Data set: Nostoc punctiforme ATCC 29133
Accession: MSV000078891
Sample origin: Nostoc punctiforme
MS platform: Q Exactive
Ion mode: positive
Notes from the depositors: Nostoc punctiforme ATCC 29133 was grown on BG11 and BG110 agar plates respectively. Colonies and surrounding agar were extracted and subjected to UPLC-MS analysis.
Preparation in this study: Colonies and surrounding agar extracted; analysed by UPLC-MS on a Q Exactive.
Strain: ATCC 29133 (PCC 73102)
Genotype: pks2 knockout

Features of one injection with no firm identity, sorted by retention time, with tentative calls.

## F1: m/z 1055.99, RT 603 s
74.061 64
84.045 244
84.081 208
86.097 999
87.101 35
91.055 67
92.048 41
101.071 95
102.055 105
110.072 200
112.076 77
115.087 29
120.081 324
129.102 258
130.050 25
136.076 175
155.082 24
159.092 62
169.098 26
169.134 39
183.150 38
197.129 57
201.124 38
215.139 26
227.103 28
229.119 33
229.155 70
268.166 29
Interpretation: Fragments with one fitting formula: 159.092 C10H11N2+, 112.076 C6H10NO+, 102.055 C4H8NO2+, 101.071 C4H9N2O+, 91.055 C7H7+, 86.097 C5H12N+, 84.081 C5H10N+, 84.045 C4H6NO+, 74.061 C3H8NO+. Possible markers: 86.097 (leucine or isoleucine immonium), 84.081 (lysine or pipecolate immonium), 84.045 (glutamate or glutamine fragment). No formula scored well. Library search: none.

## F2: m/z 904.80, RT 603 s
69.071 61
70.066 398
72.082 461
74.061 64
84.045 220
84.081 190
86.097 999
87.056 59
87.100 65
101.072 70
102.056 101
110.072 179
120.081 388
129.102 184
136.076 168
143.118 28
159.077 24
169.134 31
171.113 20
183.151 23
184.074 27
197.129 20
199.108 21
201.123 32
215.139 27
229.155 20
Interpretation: Fragments with one fitting formula: 136.076 C8H10NO+, 110.072 C5H8N3+, 102.056 C4H8NO2+, 101.072 C4H9N2O+, 87.056 C3H7N2O+, 86.097 C5H12N+, 84.081 C5H10N+, 84.045 C4H6NO+, 74.061 C3H8NO+, 72.082 C4H10N+, 70.066 C4H8N+, 69.071 C5H9+. Possible markers: 136.076 (tyrosine immonium), 110.072 (histidine immonium), 84.081 (lysine or pipecolate immonium). No formula scored well. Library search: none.

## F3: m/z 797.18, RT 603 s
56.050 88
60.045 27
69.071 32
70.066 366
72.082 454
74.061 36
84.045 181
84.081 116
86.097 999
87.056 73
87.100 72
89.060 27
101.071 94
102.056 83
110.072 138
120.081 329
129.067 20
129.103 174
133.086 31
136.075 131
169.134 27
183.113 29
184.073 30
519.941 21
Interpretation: Fragments with one fitting formula: 110.072 C5H8N3+, 102.056 C4H8NO2+, 101.071 C4H9N2O+, 87.056 C3H7N2O+, 86.097 C5H12N+, 84.081 C5H10N+, 84.045 C4H6NO+, 72.082 C4H10N+, 70.066 C4H8N+, 56.050 C3H6N+. Possible markers: 84.045 (glutamate or glutamine fragment), 70.066 (proline immonium). No formula scored well. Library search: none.

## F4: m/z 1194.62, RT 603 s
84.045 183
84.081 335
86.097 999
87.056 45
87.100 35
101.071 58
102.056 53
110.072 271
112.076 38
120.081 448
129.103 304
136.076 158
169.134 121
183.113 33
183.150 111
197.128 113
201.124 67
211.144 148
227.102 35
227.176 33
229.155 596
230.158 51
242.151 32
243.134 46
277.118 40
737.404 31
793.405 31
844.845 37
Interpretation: Fragments with one fitting formula: 110.072 C5H8N3+, 102.056 C4H8NO2+, 101.071 C4H9N2O+, 86.097 C5H12N+, 84.081 C5H10N+, 84.045 C4H6NO+. Possible markers: 110.072 (histidine immonium), 86.097 (leucine or isoleucine immonium), 84.081 (lysine or pipecolate immonium). No formula scored well. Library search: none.

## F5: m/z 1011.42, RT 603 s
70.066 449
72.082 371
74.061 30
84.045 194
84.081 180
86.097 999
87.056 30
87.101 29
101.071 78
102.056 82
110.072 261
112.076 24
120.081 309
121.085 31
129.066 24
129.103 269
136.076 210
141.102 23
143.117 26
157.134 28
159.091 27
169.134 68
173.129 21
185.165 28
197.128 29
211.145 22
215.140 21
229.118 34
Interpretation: Fragments with one fitting formula: 110.072 C5H8N3+, 102.056 C4H8NO2+, 101.071 C4H9N2O+, 86.097 C5H12N+, 84.081 C5H10N+, 84.045 C4H6NO+, 72.082 C4H10N+, 70.066 C4H8N+. Possible markers: 110.072 (histidine immonium), 86.097 (leucine or isoleucine immonium), 84.081 (lysine or pipecolate immonium). No formula scored well. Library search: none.

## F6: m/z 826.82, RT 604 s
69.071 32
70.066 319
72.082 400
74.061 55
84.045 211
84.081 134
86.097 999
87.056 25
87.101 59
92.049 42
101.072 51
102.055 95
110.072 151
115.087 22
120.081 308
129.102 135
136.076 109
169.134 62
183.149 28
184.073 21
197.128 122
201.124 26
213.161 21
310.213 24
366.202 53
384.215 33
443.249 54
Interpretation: Fragments with one fitting formula: 136.076 C8H10NO+, 110.072 C5H8N3+, 102.055 C4H8NO2+, 101.072 C4H9N2O+, 86.097 C5H12N+, 84.081 C5H10N+, 84.045 C4H6NO+, 74.061 C3H8NO+, 72.082 C4H10N+, 70.066 C4H8N+. Possible markers: 110.072 (histidine immonium), 84.045 (glutamate or glutamine fragment), 70.066 (proline immonium). No formula scored well. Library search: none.

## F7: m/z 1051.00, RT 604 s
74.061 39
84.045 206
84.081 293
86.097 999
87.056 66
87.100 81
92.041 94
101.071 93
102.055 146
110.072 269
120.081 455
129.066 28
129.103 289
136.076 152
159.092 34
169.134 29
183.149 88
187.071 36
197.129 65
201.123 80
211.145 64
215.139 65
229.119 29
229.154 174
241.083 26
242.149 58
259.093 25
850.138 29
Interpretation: Fragments with one fitting formula: 136.076 C8H10NO+, 110.072 C5H8N3+, 102.055 C4H8NO2+, 101.071 C4H9N2O+, 87.056 C3H7N2O+, 86.097 C5H12N+, 84.081 C5H10N+, 84.045 C4H6NO+. Possible markers: 136.076 (tyrosine immonium), 110.072 (histidine immonium), 86.097 (leucine or isoleucine immonium). No formula scored well. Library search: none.

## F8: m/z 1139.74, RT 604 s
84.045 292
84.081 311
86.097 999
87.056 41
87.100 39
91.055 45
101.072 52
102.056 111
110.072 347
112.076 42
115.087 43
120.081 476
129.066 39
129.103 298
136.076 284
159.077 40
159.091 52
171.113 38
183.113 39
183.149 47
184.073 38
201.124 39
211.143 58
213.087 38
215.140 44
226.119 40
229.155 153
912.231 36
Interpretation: Fragments with one fitting formula: 110.072 C5H8N3+, 102.056 C4H8NO2+, 101.072 C4H9N2O+, 86.097 C5H12N+, 84.081 C5H10N+, 84.045 C4H6NO+. Possible markers: 110.072 (histidine immonium), 84.081 (lysine or pipecolate immonium), 84.045 (glutamate or glutamine fragment). No formula scored well. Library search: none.

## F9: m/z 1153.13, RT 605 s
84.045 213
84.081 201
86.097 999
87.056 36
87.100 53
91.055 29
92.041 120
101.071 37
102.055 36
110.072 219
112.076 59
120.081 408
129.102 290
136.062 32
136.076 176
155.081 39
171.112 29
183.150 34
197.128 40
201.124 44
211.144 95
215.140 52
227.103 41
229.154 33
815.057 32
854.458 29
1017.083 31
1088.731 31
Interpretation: Fragments with one fitting formula: 110.072 C5H8N3+, 86.097 C5H12N+, 84.081 C5H10N+, 84.045 C4H6NO+. Possible markers: 110.072 (histidine immonium), 86.097 (leucine or isoleucine immonium), 84.081 (lysine or pipecolate immonium). No formula scored well. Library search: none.

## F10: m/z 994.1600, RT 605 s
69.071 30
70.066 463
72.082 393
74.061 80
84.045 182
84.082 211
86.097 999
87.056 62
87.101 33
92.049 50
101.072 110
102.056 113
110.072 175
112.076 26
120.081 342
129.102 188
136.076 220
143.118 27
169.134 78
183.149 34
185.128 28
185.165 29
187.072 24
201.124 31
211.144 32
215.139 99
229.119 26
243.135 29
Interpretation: Fragments with one fitting formula: 136.076 C8H10NO+, 110.072 C5H8N3+, 102.056 C4H8NO2+, 101.072 C4H9N2O+, 87.056 C3H7N2O+, 86.097 C5H12N+, 84.082 C5H10N+, 84.045 C4H6NO+, 74.061 C3H8NO+, 72.082 C4H10N+, 70.066 C4H8N+. Possible markers: 136.076 (tyrosine immonium), 110.072 (histidine immonium), 84.082 (lysine or pipecolate immonium). No formula scored well. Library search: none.

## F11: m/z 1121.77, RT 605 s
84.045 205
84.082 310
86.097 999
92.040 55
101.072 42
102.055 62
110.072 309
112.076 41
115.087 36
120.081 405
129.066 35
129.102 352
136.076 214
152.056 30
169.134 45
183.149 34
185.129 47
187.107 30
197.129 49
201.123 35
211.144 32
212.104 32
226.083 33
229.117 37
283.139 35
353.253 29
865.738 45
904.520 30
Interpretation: Fragments with one fitting formula: 110.072 C5H8N3+, 102.055 C4H8NO2+, 86.097 C5H12N+, 84.082 C5H10N+, 84.045 C4H6NO+. Possible markers: 110.072 (histidine immonium), 86.097 (leucine or isoleucine immonium), 84.082 (lysine or pipecolate immonium). No formula scored well. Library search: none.

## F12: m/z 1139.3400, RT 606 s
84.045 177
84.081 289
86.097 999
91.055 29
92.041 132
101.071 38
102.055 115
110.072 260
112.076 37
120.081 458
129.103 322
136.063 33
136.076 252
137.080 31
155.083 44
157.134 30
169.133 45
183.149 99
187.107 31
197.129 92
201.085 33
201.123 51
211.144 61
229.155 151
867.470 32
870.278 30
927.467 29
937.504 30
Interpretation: Fragments with one fitting formula: 110.072 C5H8N3+, 102.055 C4H8NO2+, 86.097 C5H12N+, 84.081 C5H10N+, 84.045 C4H6NO+. Possible markers: 110.072 (histidine immonium), 86.097 (leucine or isoleucine immonium), 84.081 (lysine or pipecolate immonium). No formula scored well. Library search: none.

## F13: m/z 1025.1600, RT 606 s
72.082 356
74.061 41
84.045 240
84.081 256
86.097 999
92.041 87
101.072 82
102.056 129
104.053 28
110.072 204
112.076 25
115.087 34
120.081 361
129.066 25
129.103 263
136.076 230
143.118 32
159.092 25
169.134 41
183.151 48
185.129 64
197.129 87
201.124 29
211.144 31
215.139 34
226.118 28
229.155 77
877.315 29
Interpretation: Fragments with one fitting formula: 110.072 C5H8N3+, 102.056 C4H8NO2+, 101.072 C4H9N2O+, 86.097 C5H12N+, 84.081 C5H10N+, 84.045 C4H6NO+, 72.082 C4H10N+. Possible markers: 110.072 (histidine immonium), 86.097 (leucine or isoleucine immonium), 84.081 (lysine or pipecolate immonium). No formula scored well. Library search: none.

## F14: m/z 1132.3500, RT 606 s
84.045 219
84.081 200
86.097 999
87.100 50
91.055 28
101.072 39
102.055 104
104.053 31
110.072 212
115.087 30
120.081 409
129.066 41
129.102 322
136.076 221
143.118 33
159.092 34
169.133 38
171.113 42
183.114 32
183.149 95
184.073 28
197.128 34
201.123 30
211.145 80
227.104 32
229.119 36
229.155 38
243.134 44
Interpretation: Fragments with one fitting formula: 136.076 C8H10NO+, 110.072 C5H8N3+, 102.055 C4H8NO2+, 86.097 C5H12N+, 84.081 C5H10N+, 84.045 C4H6NO+. Possible markers: 136.076 (tyrosine immonium), 110.072 (histidine immonium), 84.081 (lysine or pipecolate immonium). No formula scored well. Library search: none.

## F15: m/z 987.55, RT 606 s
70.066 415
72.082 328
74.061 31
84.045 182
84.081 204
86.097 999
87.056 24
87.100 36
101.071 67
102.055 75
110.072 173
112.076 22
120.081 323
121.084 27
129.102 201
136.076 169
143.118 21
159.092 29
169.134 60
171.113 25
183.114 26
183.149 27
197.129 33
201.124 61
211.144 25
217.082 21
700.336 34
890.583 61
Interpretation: Fragments with one fitting formula: 169.134 C9H17N2O+, 110.072 C5H8N3+, 102.055 C4H8NO2+, 101.071 C4H9N2O+, 86.097 C5H12N+, 84.081 C5H10N+, 84.045 C4H6NO+, 72.082 C4H10N+, 70.066 C4H8N+. Possible markers: 110.072 (histidine immonium), 84.081 (lysine or pipecolate immonium), 84.045 (glutamate or glutamine fragment). No formula scored well. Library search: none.

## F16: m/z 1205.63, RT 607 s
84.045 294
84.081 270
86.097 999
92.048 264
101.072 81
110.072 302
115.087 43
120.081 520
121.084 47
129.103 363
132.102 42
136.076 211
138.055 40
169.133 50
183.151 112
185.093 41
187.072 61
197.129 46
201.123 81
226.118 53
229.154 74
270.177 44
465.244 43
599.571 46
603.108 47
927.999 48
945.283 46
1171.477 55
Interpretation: Fragments with one fitting formula: 110.072 C5H8N3+, 101.072 C4H9N2O+, 86.097 C5H12N+, 84.081 C5H10N+, 84.045 C4H6NO+. Possible markers: 110.072 (histidine immonium), 86.097 (leucine or isoleucine immonium), 84.081 (lysine or pipecolate immonium). No formula scored well. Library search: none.

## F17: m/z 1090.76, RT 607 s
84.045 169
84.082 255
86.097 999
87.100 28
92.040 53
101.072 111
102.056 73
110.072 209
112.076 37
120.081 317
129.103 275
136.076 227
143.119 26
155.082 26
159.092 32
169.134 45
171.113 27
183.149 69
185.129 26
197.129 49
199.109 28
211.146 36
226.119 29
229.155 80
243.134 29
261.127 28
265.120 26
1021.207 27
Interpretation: Fragments with one fitting formula: 102.056 C4H8NO2+, 101.072 C4H9N2O+, 86.097 C5H12N+, 84.082 C5H10N+, 84.045 C4H6NO+. Possible markers: 86.097 (leucine or isoleucine immonium), 84.082 (lysine or pipecolate immonium), 84.045 (glutamate or glutamine fragment). No formula scored well. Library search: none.

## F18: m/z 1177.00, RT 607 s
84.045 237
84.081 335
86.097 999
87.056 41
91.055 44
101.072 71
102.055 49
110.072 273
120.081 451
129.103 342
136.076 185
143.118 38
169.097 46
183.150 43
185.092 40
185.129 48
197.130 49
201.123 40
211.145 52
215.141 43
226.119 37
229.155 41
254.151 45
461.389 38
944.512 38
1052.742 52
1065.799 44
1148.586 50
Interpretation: Fragments with one fitting formula: 136.076 C8H10NO+, 101.072 C4H9N2O+, 86.097 C5H12N+, 84.081 C5H10N+, 84.045 C4H6NO+. Possible markers: 136.076 (tyrosine immonium), 84.081 (lysine or pipecolate immonium), 84.045 (glutamate or glutamine fragment). No formula scored well. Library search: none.

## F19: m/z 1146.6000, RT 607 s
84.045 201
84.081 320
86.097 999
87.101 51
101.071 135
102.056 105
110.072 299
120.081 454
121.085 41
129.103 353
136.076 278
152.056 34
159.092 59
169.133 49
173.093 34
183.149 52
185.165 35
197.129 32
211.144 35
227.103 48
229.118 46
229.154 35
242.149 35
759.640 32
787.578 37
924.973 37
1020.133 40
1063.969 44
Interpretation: Fragments with one fitting formula: 159.092 C10H11N2+, 136.076 C8H10NO+, 102.056 C4H8NO2+, 101.071 C4H9N2O+, 86.097 C5H12N+, 84.081 C5H10N+, 84.045 C4H6NO+. Possible markers: 136.076 (tyrosine immonium), 86.097 (leucine or isoleucine immonium), 84.081 (lysine or pipecolate immonium). No formula scored well. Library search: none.
